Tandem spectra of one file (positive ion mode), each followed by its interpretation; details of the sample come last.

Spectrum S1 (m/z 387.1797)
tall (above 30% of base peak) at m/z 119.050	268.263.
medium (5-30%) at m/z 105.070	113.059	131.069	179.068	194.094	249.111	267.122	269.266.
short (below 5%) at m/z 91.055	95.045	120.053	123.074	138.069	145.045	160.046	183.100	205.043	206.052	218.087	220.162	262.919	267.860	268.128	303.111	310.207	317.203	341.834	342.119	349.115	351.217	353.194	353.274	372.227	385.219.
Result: Ion formula probably C22H27O6+. A better scan would help confirm this. RT 5.1 min.

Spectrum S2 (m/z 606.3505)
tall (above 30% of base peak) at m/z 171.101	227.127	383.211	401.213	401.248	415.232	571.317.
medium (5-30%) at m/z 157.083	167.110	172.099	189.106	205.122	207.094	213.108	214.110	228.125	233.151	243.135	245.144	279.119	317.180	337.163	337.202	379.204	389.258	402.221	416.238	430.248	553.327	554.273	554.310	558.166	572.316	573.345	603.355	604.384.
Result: Composition C29H52NO12+; not identified further. A better scan would help confirm this. RT 5.1 min.

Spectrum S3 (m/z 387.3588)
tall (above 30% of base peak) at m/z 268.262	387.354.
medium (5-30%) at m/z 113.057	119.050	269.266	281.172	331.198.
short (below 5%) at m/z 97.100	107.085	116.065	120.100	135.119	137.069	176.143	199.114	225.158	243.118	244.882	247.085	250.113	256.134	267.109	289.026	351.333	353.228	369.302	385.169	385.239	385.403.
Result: [M]+ of C22H47N2O3; a weak lead is CCCCCCCCCCCCCC(=O)NCCC[N+](C)(C)CC(O)CO or something close to it. A better scan would help confirm this. RT 5.1 min.
Peaks:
  107.085: C8H11+
  268.262: C17H34NO+
  387.354: precursor
Chance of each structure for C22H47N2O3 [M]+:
  CCCCCCCCCCCCCC(=O)NCCC[N+](C)(C)CC(O)CO 0.66
  not listed 0.34

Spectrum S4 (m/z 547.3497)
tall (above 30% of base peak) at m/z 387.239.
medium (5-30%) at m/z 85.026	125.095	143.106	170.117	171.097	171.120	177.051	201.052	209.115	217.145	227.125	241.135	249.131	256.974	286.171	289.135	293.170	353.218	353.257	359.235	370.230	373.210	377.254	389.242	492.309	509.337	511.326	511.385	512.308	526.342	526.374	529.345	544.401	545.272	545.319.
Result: Ion formula probably C28H51O10+. A better scan would help confirm this. RT 5.2 min.

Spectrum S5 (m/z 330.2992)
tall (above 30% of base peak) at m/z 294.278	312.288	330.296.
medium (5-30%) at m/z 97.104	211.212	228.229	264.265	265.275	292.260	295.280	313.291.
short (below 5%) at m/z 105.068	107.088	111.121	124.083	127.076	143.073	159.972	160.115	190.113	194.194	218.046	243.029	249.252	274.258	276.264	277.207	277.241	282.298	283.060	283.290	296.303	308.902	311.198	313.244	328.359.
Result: Composition C19H40NO3+; not identified further. A better scan would help confirm this. RT 5.2 min.
Peaks:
  127.076: C7H11O2+
  294.278: C19H36NO+ loss of 2 H2O
  312.288: C19H38NO2+ loss of H2O

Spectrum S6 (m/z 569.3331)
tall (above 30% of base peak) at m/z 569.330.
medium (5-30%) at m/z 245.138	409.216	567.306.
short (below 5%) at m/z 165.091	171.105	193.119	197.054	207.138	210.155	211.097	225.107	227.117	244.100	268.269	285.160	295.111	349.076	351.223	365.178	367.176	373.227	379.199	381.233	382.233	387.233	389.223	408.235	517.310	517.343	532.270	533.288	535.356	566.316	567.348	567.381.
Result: Ion formula probably C28H50NaO10+. This ion alone may not settle the call. RT 5.1 min.

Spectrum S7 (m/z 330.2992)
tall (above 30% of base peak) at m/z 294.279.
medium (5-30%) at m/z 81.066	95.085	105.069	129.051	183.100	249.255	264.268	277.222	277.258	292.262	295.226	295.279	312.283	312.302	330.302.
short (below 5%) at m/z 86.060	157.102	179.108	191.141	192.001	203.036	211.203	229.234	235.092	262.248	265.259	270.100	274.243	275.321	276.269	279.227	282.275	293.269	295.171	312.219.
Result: Likely formula C19H39NO3 ([M+H]+, ion C19H40NO3+). RT 5.2 min.
Peaks:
  86.060: C4H8NO+
  95.085: C7H11+
  105.069: C8H9+
  264.268: C18H34N+ loss of CH6O3
  294.279: C19H36NO+ loss of 2 H2O
  330.302: precursor

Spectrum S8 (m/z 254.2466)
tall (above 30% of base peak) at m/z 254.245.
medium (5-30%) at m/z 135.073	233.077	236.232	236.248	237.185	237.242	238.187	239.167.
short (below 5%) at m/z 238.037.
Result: Ion formula probably C16H32NO+. A better scan would help confirm this. RT 5.0 min.

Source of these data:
Source: Homo sapiens
Mass spectrometer: maXis
Preparation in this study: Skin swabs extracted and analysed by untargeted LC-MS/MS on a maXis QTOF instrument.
Material: skin swab
Clinical group: psoriasis
Dataset: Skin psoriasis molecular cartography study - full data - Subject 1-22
Tags: Skin, Psoriasis
